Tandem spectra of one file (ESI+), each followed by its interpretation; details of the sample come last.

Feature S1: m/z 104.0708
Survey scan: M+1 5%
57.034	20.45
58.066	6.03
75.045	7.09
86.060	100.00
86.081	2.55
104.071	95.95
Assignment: Tentatively 3-aminoisobutanoic acid, CC(CN)C(=O)O or a related isomer (C4H9NO2, [M+H]+). (p = 0.70). RT 160 s. Collision energy 35.
Assigned peaks: 104.071 precursor | 86.060 C4H8NO+ | 75.045 C3H7O2+ | 58.066 C3H8N+ | 57.034 C3H5O+
Structure candidates for C4H9NO2 [M+H]+, most likely first: 3-aminoisobutanoic acid, CC(CN)C(=O)O, p=40% | not listed, p=60%

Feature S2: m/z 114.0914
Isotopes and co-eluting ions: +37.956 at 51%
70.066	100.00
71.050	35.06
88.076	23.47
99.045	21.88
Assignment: C6H12NO+; most likely C6H11NO as [M+H]+. No structure assigned. (p = 0.83). RT 163 s. Collision energy 35.
Assigned peaks: 88.076 C4H10NO+ | 71.050 C4H7O+ | 70.066 C4H8N+

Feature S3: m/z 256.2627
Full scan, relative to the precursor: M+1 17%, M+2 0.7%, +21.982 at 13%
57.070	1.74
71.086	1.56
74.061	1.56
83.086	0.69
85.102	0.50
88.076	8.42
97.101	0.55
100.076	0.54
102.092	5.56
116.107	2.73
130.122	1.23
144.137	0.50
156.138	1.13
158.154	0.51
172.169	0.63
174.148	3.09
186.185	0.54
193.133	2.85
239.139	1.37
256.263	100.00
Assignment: Likely Palmitamide, CCCCCCCCCCCCCCCC(N)=O or a close isomer (C16H33NO, [M+H]+). Class: Fatty Acyls. (p = 0.88). RT 163 s. Collision energy 35.
Assigned peaks: 256.263 precursor | 186.185 C11H24NO+ | 158.154 C9H20NO+ | 156.138 C9H18NO+ | 130.122 C7H16NO+ | 116.107 C6H14NO+ | 102.092 C5H12NO+ | 100.076 C5H10NO+ | 97.101 C7H13+ | 88.076 C4H10NO+ | 85.102 C6H13+ | 83.086 C6H11+ | 74.061 C3H8NO+ | 71.086 C5H11+ | 57.070 C4H9+
Structure candidates for C16H33NO [M+H]+, most likely first: Palmitamide, CCCCCCCCCCCCCCCC(N)=O, p=88% | not listed, p=12%

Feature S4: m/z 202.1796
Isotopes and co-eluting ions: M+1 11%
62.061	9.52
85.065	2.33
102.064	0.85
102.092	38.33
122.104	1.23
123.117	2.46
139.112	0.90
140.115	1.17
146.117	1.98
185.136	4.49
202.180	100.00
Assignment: Likely 4-Hydroxy-1-(2-hydroxyethyl)-2,2,6,6-tetramethylpiperidine, CC1(C)CC(O)CC(C)(C)N1CCO (C11H23NO2, [M+H]+). (p = 0.78). RT 169 s. Collision energy 35.
Assigned peaks: 202.180 precursor | 146.117 C7H16NO2+ | 123.117 C9H15+ | 102.092 C5H12NO+ | 85.065 C5H9O+ | 62.061 C2H8NO+
Structure candidates for C11H23NO2 [M+H]+, most likely first: 4-Hydroxy-1-(2-hydroxyethyl)-2,2,6,6-tetramethylpiperidine, CC1(C)CC(O)CC(C)(C)N1CCO, p=78% | 1-(2-hydroxyethyl)-2,2,5,6-tetramethylpiperidin-4-ol, CC1C(O)CC(C)(C)N(CCO)C1C, p=4% | 1-(2-hydroxyethyl)-2,2,5,5-tetramethylpiperidin-4-ol, CC1(C)CN(CCO)C(C)(C)CC1O, p=4% | not listed, p=14%

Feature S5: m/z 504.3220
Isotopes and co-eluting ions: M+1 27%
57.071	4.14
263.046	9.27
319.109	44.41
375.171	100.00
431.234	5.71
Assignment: Tentatively CC(C)(C)c1cc2c(c(C(C)(C)C)c1)OP(=O)(O)Oc1c(cc(C(C)(C)C)cc1C(C)(C)C)C2 (C29H43O4P, [M+NH4]+). (p = 0.61). RT 173 s. Collision energy 35.
Assigned peaks: 431.234 C25H36O4P+ | 375.171 C21H28O4P+ | 319.109 C17H20O4P+ | 263.046 C13H12O4P+ | 57.071 C4H9+
Structure candidates for C29H43O4P [M+NH4]+, most likely first: CC(C)(C)c1cc2c(c(C(C)(C)C)c1)OP(=O)(O)Oc1c(cc(C(C)(C)C)cc1C(C)(C)C)C2, p=61% | not listed, p=39%

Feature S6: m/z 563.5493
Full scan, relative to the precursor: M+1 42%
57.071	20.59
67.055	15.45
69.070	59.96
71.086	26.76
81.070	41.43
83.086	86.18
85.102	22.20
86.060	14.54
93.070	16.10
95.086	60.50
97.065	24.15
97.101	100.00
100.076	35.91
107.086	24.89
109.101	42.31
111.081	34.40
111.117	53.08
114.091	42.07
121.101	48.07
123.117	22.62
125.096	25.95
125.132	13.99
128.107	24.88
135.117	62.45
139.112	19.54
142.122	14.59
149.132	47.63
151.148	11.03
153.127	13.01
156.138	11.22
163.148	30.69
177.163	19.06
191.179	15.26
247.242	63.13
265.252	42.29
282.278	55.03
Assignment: The ion is C36H71N2O2+. A better scan would help confirm this. (p = 0.98). RT 179 s. Collision energy 35.
Assigned peaks: 282.278 C18H36NO+ | 265.252 C18H33O+ | 247.242 C18H31+ | 191.179 C14H23+ | 177.163 C13H21+ | 163.148 C12H19+ | 156.138 C9H18NO+ | 153.127 C10H17O+ | 151.148 C11H19+ | 149.132 C11H17+ | 142.122 C8H16NO+ | 139.112 C9H15O+ | 135.117 C10H15+ | 128.107 C7H14NO+ | 125.132 C9H17+ | 125.096 C8H13O+ | 123.117 C9H15+ | 121.101 C9H13+ | 114.091 C6H12NO+ | 111.117 C8H15+ | 111.081 C7H11O+ | 109.101 C8H13+ | 107.086 C8H11+ | 100.076 C5H10NO+ | 97.101 C7H13+ | 97.065 C6H9O+ | 95.086 C7H11+ | 93.070 C7H9+ | 86.060 C4H8NO+ | 85.102 C6H13+ | 83.086 C6H11+ | 81.070 C6H9+ | 71.086 C5H11+ | 69.070 C5H9+ | 67.055 C5H7+ | 57.071 C4H9+

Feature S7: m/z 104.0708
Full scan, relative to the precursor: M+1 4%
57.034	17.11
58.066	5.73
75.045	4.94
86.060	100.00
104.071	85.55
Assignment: Tentatively 3-aminoisobutanoic acid, CC(CN)C(=O)O or a related isomer (C4H9NO2, [M+H]+). (p = 0.70). RT 182 s. Collision energy 35.
Assigned peaks: 104.071 precursor | 86.060 C4H8NO+ | 75.045 C3H7O2+ | 58.066 C3H8N+ | 57.034 C3H5O+
Structure candidates for C4H9NO2 [M+H]+, most likely first: 3-aminoisobutanoic acid, CC(CN)C(=O)O, p=40% | not listed, p=60%

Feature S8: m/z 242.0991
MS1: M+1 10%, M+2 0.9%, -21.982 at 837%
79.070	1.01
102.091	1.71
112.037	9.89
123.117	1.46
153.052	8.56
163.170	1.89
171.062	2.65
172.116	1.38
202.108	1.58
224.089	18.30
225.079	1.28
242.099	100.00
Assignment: Likely pantothenic acid, CC(C)(CO)C(O)C(=O)NCCC(=O)O (C9H17NO5, [M+Na]+). (p = 0.83). RT 182 s. Collision energy 35.
Assigned peaks: 242.099 precursor | 224.089 C9H15NNaO4+ | 202.108 C9H16NO4+ | 171.062 C6H12NaO4+ | 153.052 C6H10NaO3+ | 112.037 C3H7NNaO2+ | 102.091 C5H12NO+
Structure candidates for C9H17NO5 [M+Na]+, most likely first: pantothenic acid, CC(C)(CO)C(O)C(=O)NCCC(=O)O, p=83% | not listed, p=17%

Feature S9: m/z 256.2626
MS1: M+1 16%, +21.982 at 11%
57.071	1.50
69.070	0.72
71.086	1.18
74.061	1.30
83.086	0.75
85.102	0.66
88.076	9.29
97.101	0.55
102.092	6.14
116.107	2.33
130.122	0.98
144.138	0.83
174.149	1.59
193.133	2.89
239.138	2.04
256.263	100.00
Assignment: Likely Palmitamide, CCCCCCCCCCCCCCCC(N)=O or a close isomer (C16H33NO, [M+H]+). (p = 0.88). RT 185 s. Collision energy 35.
Assigned peaks: 256.263 precursor | 144.138 C8H18NO+ | 130.122 C7H16NO+ | 116.107 C6H14NO+ | 102.092 C5H12NO+ | 97.101 C7H13+ | 88.076 C4H10NO+ | 85.102 C6H13+ | 83.086 C6H11+ | 74.061 C3H8NO+ | 71.086 C5H11+ | 69.070 C5H9+ | 57.071 C4H9+
Structure candidates for C16H33NO [M+H]+, most likely first: Palmitamide, CCCCCCCCCCCCCCCC(N)=O, p=88% | not listed, p=12%

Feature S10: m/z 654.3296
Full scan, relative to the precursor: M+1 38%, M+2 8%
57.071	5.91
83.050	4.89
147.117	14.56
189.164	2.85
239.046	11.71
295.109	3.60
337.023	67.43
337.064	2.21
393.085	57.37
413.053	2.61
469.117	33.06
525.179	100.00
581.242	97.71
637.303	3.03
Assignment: Likely CC(C)(C)c1ccc(OP2(=O)OCC3(CO2)COP(=O)(Oc2ccc(C(C)(C)C)cc2C(C)(C)C)OC3)c(C(C)(C)C)c1 (C33H50O8P2, [M+NH4]+). (p = 0.72). RT 185 s. Collision energy 35.
Assigned peaks: 581.242 C29H43O8P2+ | 525.179 C25H35O8P2+ | 469.117 C21H27O8P2+ | 393.085 C15H23O8P2+ | 337.023 C11H15O8P2+ | 239.046 C11H12O4P+ | 147.117 C11H15+ | 83.050 C5H7O+ | 57.071 C4H9+
Structure candidates for C33H50O8P2 [M+NH4]+, most likely first: CC(C)(C)c1ccc(OP2(=O)OCC3(CO2)COP(=O)(Oc2ccc(C(C)(C)C)cc2C(C)(C)C)OC3)c(C(C)(C)C)c1, p=72% | not listed, p=28%

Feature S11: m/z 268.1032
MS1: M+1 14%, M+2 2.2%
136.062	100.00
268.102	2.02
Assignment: C10H14N5O4+; most likely C10H13N5O4 as [M+H]+. No structure assigned. (p = 0.72). RT 188 s. Collision energy 35.
Assigned peaks: 268.102 precursor | 136.062 C5H6N5+
Structure candidates for C10H13N5O4 [M+H]+, most likely first: Adenosine, Nc1ncnc2c1ncn2C1OC(CO)C(O)C1O, p=27% | 2-(hydroxymethyl)-5-(2-imino-1H-purin-9-yl)oxolane-3,4-diol, N=c1nc2c(c[nH]1)ncn2C1OC(CO)C(O)C1O, p=6% | not listed, p=67%

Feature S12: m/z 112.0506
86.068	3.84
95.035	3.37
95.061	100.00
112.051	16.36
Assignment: The ion is C4H6N3O+. A better scan would help confirm this. Much of the strong signal is not assigned to this ion. The spectrum may be mixed. RT 191 s. Collision energy 35.

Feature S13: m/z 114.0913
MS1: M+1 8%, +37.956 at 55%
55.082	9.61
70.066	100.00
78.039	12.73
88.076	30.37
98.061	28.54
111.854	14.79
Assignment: Ion formula probably C6H12NO+. (p = 0.90). RT 197 s. Collision energy 35.
Assigned peaks: 98.061 C5H8NO+ | 88.076 C4H10NO+ | 70.066 C4H8N+
Structure candidates for C6H11NO [M+H]+, most likely first: 2,4,5-trimethyl-2,5-dihydro-1,3-oxazole, CC1=NC(C)OC1C, p=28% | not listed, p=72%

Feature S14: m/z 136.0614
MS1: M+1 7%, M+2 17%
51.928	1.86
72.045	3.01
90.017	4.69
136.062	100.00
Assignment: Ion formula probably C5H6N5+. RT 200 s. Collision energy 35.

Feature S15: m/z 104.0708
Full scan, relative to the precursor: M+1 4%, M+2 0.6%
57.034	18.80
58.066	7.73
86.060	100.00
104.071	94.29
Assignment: Tentatively 3-aminoisobutanoic acid, CC(CN)C(=O)O or a related isomer (C4H9NO2, [M+H]+). (p = 0.70). RT 210 s. Collision energy 35.
Assigned peaks: 104.071 precursor | 86.060 C4H8NO+ | 58.066 C3H8N+ | 57.034 C3H5O+
Structure candidates for C4H9NO2 [M+H]+, most likely first: 3-aminoisobutanoic acid, CC(CN)C(=O)O, p=40% | not listed, p=60%

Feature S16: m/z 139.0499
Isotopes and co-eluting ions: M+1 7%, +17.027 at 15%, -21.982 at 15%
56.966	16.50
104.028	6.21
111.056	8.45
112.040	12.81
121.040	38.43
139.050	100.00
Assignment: C6H7N2O2+; most likely C6H6N2O2 as [M+H]+. No structure assigned. (p = 0.84). RT 222 s. Collision energy 35.
Assigned peaks: 139.050 precursor | 121.040 C6H5N2O+ | 112.040 C5H6NO2+ | 111.056 C5H7N2O+
Structure candidates for C6H6N2O2 [M+H]+, most likely first: 2-aminonicotinic acid, Nc1ncccc1C(=O)O, p=25% | 5H-1,3-diazepine-6-carboxylic acid, O=C(O)C1=CN=CN=CC1, p=5% | not listed, p=70%

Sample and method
Organism or sample type: Mus musculus
MS platform: Thermo Q Exactive Orbitrap
This injection: health: diabetic pregnancy (hyperglycemic); treatment: 13C-glucose infusion of dam for 3 hours; time: embryonic day 12; material: fetal heart; genotype: Akita diabetic dam
Project: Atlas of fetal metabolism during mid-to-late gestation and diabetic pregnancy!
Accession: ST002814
